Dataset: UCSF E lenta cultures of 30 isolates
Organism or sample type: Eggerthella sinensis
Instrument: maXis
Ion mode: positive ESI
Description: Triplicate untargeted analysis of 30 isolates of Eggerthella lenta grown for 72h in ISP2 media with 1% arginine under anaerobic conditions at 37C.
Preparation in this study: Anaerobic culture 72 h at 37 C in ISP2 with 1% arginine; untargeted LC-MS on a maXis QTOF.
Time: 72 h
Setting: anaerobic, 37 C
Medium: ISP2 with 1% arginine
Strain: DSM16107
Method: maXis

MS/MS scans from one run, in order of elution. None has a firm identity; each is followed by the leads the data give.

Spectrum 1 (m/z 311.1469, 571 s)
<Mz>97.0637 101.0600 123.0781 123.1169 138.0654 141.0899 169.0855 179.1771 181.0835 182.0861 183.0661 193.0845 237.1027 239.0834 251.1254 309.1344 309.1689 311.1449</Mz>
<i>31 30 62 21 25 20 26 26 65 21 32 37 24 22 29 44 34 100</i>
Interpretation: Precursor loses C2H4O2 to 251.1254. Fragments with one fitting formula: 123.1169 C9H15+. No formula scored well. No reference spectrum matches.

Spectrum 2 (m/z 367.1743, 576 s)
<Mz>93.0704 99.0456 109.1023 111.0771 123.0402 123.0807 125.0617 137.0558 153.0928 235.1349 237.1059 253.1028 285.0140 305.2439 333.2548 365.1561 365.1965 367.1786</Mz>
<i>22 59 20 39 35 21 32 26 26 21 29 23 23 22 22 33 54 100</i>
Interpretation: Fragments with one fitting formula: 109.1023 C8H13+, 93.0704 C7H9+. No formula scored well. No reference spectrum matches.

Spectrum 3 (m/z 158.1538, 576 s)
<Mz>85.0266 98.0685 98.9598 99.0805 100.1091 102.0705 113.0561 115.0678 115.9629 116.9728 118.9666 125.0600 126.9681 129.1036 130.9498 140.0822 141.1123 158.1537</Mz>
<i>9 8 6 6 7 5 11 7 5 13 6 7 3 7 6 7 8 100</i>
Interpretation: Tentative composition C9H20NO+. This scan alone may not settle the call.

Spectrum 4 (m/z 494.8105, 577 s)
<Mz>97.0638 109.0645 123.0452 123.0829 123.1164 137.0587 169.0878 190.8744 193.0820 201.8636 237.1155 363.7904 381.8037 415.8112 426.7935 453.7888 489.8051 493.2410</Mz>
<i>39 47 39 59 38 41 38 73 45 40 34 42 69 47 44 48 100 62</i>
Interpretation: Fragments with one fitting formula: 123.1164 C9H15+, 123.0452 C7H7O2+. No formula scored well. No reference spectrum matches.

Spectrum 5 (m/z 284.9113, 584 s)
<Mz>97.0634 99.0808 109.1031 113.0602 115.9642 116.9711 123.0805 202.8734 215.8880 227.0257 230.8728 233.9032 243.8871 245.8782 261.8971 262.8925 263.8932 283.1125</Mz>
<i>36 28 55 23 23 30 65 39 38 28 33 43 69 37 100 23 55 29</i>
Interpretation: No formula scored well. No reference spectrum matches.

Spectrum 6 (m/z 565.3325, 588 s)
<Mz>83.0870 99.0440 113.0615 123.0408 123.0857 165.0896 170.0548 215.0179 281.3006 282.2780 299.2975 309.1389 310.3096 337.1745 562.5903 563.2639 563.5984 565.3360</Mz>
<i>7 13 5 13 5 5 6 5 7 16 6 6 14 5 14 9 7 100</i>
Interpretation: No formula scored well. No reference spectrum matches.

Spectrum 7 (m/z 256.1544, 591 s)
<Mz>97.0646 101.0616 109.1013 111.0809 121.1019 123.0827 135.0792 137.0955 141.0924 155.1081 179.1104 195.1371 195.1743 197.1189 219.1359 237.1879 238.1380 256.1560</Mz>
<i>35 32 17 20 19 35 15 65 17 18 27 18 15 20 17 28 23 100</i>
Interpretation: Tentative composition C13H22NO4+.

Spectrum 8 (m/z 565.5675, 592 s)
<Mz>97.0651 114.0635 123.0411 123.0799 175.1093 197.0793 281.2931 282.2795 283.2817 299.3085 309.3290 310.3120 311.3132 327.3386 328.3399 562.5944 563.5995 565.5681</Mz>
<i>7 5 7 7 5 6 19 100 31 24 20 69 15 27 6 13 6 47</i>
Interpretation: Ion C36H73N2O2+, likely [M+H]+ of C36H72N2O2; structure open. (p = 0.82).
Structure candidates for C36H72N2O2 [M+H]+, most likely first: N-[2-(hexadecanoylamino)ethyl]octadecanamide, CCCCCCCCCCCCCCCCCC(=O)NCCNC(=O)CCCCCCCCCCCCCCC (0.29) | N-[4-(hexadecanoylamino)butyl]hexadecanamide, CCCCCCCCCCCCCCCC(=O)NCCCCNC(=O)CCCCCCCCCCCCCCC (0.18) | none of these (0.53)
Peak formulas, by exact mass: 565.5681: precursor | 327.3386: C20H43N2O+ | 310.3120: C20H40NO+ | 309.3290: C20H41N2+ | 282.2795: C18H36NO+ | 123.0799: C8H11O+ | 97.0651: C6H9O+

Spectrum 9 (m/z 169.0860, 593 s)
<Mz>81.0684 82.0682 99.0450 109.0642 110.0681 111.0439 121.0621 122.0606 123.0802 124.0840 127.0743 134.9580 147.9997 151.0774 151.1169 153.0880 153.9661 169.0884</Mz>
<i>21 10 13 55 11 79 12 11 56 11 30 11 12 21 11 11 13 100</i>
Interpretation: Precursor loses C2H2O to 127.0743, CH2O2 to 123.0802, C2H4O2 to 109.0642. Fragments with one fitting formula: 122.0606 C7H8NO+, 99.0450 C5H7O2+. No formula scored well. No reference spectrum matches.

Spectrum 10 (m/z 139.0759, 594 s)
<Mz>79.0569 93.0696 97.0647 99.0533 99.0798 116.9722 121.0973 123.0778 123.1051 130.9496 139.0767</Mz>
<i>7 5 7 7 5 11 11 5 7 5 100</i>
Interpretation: The ion is C8H11O2+. This scan alone may not settle the call.

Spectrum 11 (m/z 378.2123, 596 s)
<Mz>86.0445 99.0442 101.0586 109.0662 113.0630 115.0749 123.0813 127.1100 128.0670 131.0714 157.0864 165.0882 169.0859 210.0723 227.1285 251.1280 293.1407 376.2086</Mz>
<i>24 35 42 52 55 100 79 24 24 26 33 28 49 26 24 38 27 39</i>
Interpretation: Fragments with one fitting formula: 131.0714 C6H11O3+, 123.0813 C8H11O+. No formula scored well. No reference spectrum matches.

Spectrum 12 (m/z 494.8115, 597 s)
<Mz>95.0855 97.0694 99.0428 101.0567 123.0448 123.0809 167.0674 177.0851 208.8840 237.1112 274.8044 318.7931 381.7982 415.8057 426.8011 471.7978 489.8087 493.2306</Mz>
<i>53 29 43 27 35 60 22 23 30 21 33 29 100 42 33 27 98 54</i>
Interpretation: Fragments with one fitting formula: 123.0448 C7H7O2+, 95.0855 C7H11+. No formula scored well. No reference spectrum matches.

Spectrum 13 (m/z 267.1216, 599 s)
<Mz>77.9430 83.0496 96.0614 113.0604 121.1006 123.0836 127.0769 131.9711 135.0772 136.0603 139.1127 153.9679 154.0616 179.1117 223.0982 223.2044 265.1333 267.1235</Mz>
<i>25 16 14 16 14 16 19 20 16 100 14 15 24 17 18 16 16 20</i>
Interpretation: Tentative composition C10H15N6O3+. This scan alone may not settle the call.

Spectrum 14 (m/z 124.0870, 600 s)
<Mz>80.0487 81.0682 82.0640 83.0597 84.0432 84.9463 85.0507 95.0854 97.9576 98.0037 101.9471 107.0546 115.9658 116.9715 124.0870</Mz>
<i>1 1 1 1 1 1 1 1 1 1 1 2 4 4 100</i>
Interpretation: Tentative composition C6H10N3+. This scan alone may not settle the call.

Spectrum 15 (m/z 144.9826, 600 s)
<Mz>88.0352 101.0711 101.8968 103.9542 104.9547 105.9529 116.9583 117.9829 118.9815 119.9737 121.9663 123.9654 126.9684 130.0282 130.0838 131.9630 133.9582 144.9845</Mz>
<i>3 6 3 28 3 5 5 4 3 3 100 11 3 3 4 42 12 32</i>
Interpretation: Likely inorganic or metal-containing ion. (p = 0.80)

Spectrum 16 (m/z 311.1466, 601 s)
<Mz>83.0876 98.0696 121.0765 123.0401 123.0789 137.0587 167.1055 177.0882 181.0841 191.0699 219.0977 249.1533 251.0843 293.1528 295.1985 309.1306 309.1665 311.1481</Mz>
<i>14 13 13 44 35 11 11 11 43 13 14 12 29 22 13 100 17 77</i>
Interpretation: No formula scored well. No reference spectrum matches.
